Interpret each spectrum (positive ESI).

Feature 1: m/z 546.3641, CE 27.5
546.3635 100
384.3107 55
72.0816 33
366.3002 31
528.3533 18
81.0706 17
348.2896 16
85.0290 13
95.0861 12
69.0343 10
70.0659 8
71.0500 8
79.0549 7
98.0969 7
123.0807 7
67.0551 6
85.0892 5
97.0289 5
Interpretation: Tentative composition C28H52NO9+. Confidence 0.78.
Annotated peaks: 546.3635: C28H52NO9+ precursor; 528.3533: C28H50NO8+ (loss of H2O); 384.3107: C22H42NO4+; 366.3002: C22H40NO3+; 348.2896: C22H38NO2+; 123.0807: C8H11O+; 98.0969: C6H12N+; 97.0289: C5H5O2+; 95.0861: C7H11+; 85.0290: C4H5O2+; 81.0706: C6H9+; 79.0549: C6H7+; 72.0816: C4H10N+; 71.0500: C4H7O+; 70.0659: C4H8N+; 69.0343: C4H5O+; 67.0551: C5H7+

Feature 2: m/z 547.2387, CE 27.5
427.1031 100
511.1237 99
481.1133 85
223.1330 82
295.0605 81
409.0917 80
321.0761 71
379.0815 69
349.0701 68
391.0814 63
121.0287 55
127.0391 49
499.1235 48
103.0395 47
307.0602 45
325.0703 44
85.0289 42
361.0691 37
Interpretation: Precursor loses C12H20O10 to 223.1330. Small ions: 127.0391 C6H7O3+, 103.0395 C4H7O3+, 85.0289 C4H5O2+.

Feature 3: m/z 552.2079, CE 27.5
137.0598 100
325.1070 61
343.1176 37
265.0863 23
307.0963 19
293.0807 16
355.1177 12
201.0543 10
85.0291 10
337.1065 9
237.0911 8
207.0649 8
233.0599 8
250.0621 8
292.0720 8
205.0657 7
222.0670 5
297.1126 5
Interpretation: [M+NH4]+ of C26H30O12; a weak lead is Aegineoside, COc1cc(C2Oc3c(OC)cc(C=CC(=O)O)cc3C2CO)ccc1OC1OC(CO)C(O)C(O)C1O or something close to it. Likely class: 2-arylbenzofuran flavonoids. Confidence 0.51.
Annotated peaks: 355.1177: C20H19O6+; 343.1176: C19H19O6+; 325.1070: C19H17O5+; 297.1126: C18H17O4+; 293.0807: C18H13O4+; 265.0863: C17H13O3+; 237.0911: C16H13O2+; 233.0599: C16H9O2+; 207.0649: C11H11O4+; 205.0657: C15H9O+; 201.0543: C12H9O3+; 137.0598: C8H9O2+; 85.0291: C4H5O2+

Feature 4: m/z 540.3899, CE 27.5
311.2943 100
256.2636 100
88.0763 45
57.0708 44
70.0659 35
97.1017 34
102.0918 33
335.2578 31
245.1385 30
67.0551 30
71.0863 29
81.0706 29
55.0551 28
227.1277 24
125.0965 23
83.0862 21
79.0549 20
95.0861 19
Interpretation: Tentative composition C30H54NO7+. Confidence 0.63.
Annotated peaks: 335.2578: C21H35O3+; 311.2943: C20H39O2+; 256.2636: C16H34NO+; 245.1385: C12H21O5+; 227.1277: C12H19O4+; 125.0965: C8H13O+; 97.1017: C7H13+; 95.0861: C7H11+; 83.0862: C6H11+; 81.0706: C6H9+; 79.0549: C6H7+; 71.0863: C5H11+; 67.0551: C5H7+; 57.0708: C4H9+; 55.0551: C4H7+

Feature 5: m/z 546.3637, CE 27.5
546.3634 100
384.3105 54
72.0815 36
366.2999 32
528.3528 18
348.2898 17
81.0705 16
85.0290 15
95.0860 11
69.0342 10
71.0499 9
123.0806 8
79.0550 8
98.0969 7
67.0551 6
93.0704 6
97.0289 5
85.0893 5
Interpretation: Tentative composition C28H52NO9+. Confidence 0.78.
Annotated peaks: 546.3634: C28H52NO9+ precursor; 528.3528: C28H50NO8+ (loss of H2O); 384.3105: C22H42NO4+; 366.2999: C22H40NO3+; 348.2898: C22H38NO2+; 123.0806: C8H11O+; 98.0969: C6H12N+; 97.0289: C5H5O2+; 95.0860: C7H11+; 93.0704: C7H9+; 85.0290: C4H5O2+; 81.0705: C6H9+; 79.0550: C6H7+; 72.0815: C4H10N+; 71.0499: C4H7O+; 69.0342: C4H5O+; 67.0551: C5H7+

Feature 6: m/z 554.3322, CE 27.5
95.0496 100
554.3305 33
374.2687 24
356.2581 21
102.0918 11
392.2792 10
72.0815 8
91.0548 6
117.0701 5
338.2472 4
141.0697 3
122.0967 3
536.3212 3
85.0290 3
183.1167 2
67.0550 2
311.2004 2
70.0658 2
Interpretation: Tentative composition C29H48NO9+. Confidence 0.65.
Annotated peaks: 554.3305: C29H48NO9+ precursor; 392.2792: C23H38NO4+; 374.2687: C23H36NO3+; 356.2581: C23H34NO2+; 117.0701: C9H9+; 102.0918: C5H12NO+; 95.0496: C6H7O+; 91.0548: C7H7+; 72.0815: C4H10N+

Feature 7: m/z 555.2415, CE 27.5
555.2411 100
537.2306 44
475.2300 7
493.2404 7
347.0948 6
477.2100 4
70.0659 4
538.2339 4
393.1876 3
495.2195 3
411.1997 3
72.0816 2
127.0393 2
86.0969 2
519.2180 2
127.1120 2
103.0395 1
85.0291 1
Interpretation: Small ions: 127.0393 C6H7O3+. Candidate ion formulas, none certain: C22H39N2O14+ 0.17.

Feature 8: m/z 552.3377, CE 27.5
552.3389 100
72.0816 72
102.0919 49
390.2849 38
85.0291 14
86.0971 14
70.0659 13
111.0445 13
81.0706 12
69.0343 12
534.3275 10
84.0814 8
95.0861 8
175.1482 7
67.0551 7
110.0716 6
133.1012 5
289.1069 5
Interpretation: Tentative composition C26H50NO11+. The call may need more than this one scan. Confidence 0.66.
Annotated peaks: 552.3389: C26H50NO11+ precursor; 534.3275: C26H48NO10+ (loss of H2O); 390.2849: C20H40NO6+; 289.1069: C16H17O5+; 175.1482: C13H19+; 133.1012: C10H13+; 111.0445: C6H7O2+; 95.0861: C7H11+; 85.0291: C4H5O2+; 81.0706: C6H9+; 69.0343: C4H5O+; 67.0551: C5H7+

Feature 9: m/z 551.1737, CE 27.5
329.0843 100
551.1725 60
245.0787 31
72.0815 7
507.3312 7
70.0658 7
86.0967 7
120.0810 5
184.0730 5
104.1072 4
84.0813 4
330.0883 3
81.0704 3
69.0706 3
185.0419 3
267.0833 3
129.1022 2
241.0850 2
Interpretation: Small ions: 120.0810 C8H10N+, 86.0967 C5H12N+.

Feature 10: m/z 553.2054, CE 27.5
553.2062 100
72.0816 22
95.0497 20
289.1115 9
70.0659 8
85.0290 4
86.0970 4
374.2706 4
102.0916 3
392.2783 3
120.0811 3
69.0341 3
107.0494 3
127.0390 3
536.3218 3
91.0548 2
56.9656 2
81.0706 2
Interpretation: Small ions: 127.0390 C6H7O3+, 120.0811 C8H10N+, 107.0494 C7H7O+, 102.0916 C5H12NO+, 95.0497 C6H7O+, 91.0548 C7H7+, 86.0970 C5H12N+, 85.0290 C4H5O2+, 69.0341 C4H5O+. Commonly read as 86.0970 (leucine or isoleucine immonium), though other structures fit.

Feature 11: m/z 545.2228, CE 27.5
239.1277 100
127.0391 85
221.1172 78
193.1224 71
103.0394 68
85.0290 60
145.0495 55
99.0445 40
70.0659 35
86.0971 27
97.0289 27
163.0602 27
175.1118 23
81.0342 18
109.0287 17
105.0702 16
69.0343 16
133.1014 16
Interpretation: Precursor loses C12H20O10 to 221.1172. Small ions: 163.0602 C6H11O5+, 133.1014 C10H13+, 127.0391 C6H7O3+, 109.0287 C6H5O2+, 105.0702 C8H9+, 103.0394 C4H7O3+, 99.0445 C5H7O2+, 97.0289 C5H5O2+, 86.0971 C5H12N+, 85.0290 C4H5O2+, 81.0342 C5H5O+. Commonly read as 163.0602 (hexose oxonium), 86.0971 (leucine or isoleucine immonium), though other structures fit.

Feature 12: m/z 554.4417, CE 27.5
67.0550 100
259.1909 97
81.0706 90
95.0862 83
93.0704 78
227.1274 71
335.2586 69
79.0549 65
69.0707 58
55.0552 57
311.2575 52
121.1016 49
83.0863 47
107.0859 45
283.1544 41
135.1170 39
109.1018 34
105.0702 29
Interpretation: Tentative composition C32H60NO6+.
Annotated peaks: 335.2586: C21H35O3+; 283.1544: C15H23O5+; 259.1909: C14H27O4+; 227.1274: C12H19O4+; 135.1170: C10H15+; 121.1016: C9H13+; 109.1018: C8H13+; 107.0859: C8H11+; 105.0702: C8H9+; 95.0862: C7H11+; 93.0704: C7H9+; 83.0863: C6H11+; 81.0706: C6H9+; 79.0549: C6H7+; 69.0707: C5H9+; 67.0550: C5H7+; 55.0552: C4H7+

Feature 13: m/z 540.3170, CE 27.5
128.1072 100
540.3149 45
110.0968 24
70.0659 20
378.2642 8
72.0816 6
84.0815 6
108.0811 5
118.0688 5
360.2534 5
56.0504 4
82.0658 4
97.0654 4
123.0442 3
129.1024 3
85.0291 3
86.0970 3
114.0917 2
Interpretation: Candidate ion formulas, none certain: C28H46NO9+ 0.65. If C28H46NO9+: peaks explained: 378.2642 C22H36NO4+, 360.2534 C22H34NO3+, 128.1072 C7H14NO+, 110.0968 C7H12N+, 108.0811 C7H10N+, 84.0815 C5H10N+, 72.0816 C4H10N+, 70.0659 C4H8N+, 56.0504 C3H6N+.

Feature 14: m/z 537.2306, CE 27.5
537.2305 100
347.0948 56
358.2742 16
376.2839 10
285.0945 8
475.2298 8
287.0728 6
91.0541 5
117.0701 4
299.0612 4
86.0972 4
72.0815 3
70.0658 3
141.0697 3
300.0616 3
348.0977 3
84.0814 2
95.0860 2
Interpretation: Small ions: 117.0701 C9H9+, 91.0541 C7H7+.

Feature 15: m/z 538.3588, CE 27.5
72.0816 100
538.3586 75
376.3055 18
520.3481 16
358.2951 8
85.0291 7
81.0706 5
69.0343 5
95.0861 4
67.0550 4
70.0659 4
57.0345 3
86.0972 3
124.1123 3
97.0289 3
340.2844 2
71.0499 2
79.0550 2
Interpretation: Precursor loses H2O to 520.3481, C6H10O5 to 376.3055. Small ions: 85.0291 C4H5O2+, 81.0706 C6H9+.

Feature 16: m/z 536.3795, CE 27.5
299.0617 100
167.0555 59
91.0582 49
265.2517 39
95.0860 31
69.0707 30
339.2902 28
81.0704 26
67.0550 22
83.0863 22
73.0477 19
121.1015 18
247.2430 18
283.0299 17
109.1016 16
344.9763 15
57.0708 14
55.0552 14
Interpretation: Small ions: 121.1015 C9H13+, 109.1016 C8H13+, 95.0860 C7H11+, 81.0704 C6H9+.

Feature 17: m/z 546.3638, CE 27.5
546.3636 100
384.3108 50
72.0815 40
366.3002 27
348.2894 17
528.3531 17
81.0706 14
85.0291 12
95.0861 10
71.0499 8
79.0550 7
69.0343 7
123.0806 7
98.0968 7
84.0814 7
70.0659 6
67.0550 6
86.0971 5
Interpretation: Tentative composition C28H52NO9+. Confidence 0.78.
Annotated peaks: 546.3636: C28H52NO9+ precursor; 528.3531: C28H50NO8+ (loss of H2O); 384.3108: C22H42NO4+; 366.3002: C22H40NO3+; 348.2894: C22H38NO2+; 123.0806: C8H11O+; 98.0968: C6H12N+; 95.0861: C7H11+; 86.0971: C5H12N+; 85.0291: C4H5O2+; 84.0814: C5H10N+; 81.0706: C6H9+; 79.0550: C6H7+; 72.0815: C4H10N+; 71.0499: C4H7O+; 70.0659: C4H8N+; 69.0343: C4H5O+; 67.0550: C5H7+

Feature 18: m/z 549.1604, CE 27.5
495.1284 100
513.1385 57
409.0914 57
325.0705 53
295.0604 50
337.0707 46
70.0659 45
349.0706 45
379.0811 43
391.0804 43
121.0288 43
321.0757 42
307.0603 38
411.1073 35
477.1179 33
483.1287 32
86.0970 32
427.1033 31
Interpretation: Precursor loses 3 H2O to 495.1284. Small ions: 86.0970 C5H12N+. Commonly read as 86.0970 (leucine or isoleucine immonium), though other structures fit.

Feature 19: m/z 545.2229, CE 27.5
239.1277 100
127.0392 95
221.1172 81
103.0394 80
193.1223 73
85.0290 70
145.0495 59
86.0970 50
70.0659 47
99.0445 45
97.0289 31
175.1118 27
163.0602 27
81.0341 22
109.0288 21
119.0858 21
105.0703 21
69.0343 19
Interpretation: Precursor loses C12H20O10 to 221.1172. Small ions: 127.0392 C6H7O3+, 119.0858 C9H11+, 109.0288 C6H5O2+, 105.0703 C8H9+, 103.0394 C4H7O3+, 99.0445 C5H7O2+, 97.0289 C5H5O2+, 86.0970 C5H12N+, 85.0290 C4H5O2+, 81.0341 C5H5O+. Commonly read as 86.0970 (leucine or isoleucine immonium), though other structures fit.

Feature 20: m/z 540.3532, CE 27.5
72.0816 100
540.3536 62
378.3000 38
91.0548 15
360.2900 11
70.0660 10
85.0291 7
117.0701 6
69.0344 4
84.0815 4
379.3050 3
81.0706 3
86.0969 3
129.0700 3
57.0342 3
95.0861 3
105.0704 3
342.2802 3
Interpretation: Tentative composition C29H50NO8+. Confidence 0.57.
Annotated peaks: 540.3536: C29H50NO8+ precursor; 378.3000: C23H40NO3+; 360.2900: C23H38NO2+; 117.0701: C9H9+; 91.0548: C7H7+; 85.0291: C4H5O2+; 72.0816: C4H10N+; 70.0660: C4H8N+; 69.0344: C4H5O+

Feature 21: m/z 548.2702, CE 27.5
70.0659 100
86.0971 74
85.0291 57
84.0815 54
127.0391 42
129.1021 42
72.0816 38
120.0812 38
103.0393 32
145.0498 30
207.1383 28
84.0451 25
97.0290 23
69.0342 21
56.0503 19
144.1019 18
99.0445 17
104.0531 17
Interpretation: Small ions: 145.0498 C6H9O4+, 144.1019 C7H14NO2+, 129.1021 C6H13N2O+, 127.0391 C6H7O3+, 120.0812 C8H10N+, 103.0393 C4H7O3+, 99.0445 C5H7O2+, 97.0290 C5H5O2+, 86.0971 C5H12N+, 85.0291 C4H5O2+, 84.0815 C5H10N+. Commonly read as 120.0812 (phenylalanine immonium), 86.0971 (leucine or isoleucine immonium), 84.0815 (lysine or pipecolate immonium), though other structures fit.

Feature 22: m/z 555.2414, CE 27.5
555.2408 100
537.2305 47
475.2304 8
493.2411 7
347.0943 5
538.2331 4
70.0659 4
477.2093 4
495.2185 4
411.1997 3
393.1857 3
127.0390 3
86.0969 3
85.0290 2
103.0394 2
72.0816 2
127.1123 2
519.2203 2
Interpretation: Small ions: 127.0390 C6H7O3+, 86.0969 C5H12N+, 85.0290 C4H5O2+.

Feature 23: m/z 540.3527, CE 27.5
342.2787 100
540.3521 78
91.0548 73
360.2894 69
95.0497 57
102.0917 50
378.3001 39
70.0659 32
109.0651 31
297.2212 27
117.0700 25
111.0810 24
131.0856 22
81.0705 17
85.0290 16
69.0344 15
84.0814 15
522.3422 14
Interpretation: Tentative composition C29H50NO8+. Confidence 0.83.
Annotated peaks: 540.3521: C29H50NO8+ precursor; 522.3422: C29H48NO7+ (loss of H2O); 378.3001: C23H40NO3+; 360.2894: C23H38NO2+; 131.0856: C10H11+; 117.0700: C9H9+; 111.0810: C7H11O+; 109.0651: C7H9O+; 102.0917: C5H12NO+; 95.0497: C6H7O+; 91.0548: C7H7+; 85.0290: C4H5O2+; 84.0814: C5H10N+; 81.0705: C6H9+; 70.0659: C4H8N+; 69.0344: C4H5O+

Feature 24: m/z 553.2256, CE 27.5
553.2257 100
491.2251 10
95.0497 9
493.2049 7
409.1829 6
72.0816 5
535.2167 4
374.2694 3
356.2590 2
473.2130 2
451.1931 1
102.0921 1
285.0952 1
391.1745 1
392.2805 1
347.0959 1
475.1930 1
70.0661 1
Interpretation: Precursor loses H2O to 535.2167, C2H4O2 to 493.2049, C6H10O5 to 391.1745. Small ions: 102.0921 C5H12NO+, 95.0497 C6H7O+.

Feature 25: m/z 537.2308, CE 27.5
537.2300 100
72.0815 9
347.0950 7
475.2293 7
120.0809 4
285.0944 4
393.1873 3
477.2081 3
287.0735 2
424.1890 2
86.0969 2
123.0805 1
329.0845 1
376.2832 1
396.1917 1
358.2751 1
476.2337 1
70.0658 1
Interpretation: Small ions: 123.0805 C8H11O+, 120.0809 C8H10N+, 86.0969 C5H12N+, 70.0658 C4H8N+. Commonly read as 120.0809 (phenylalanine immonium), 86.0969 (leucine or isoleucine immonium), though other structures fit.
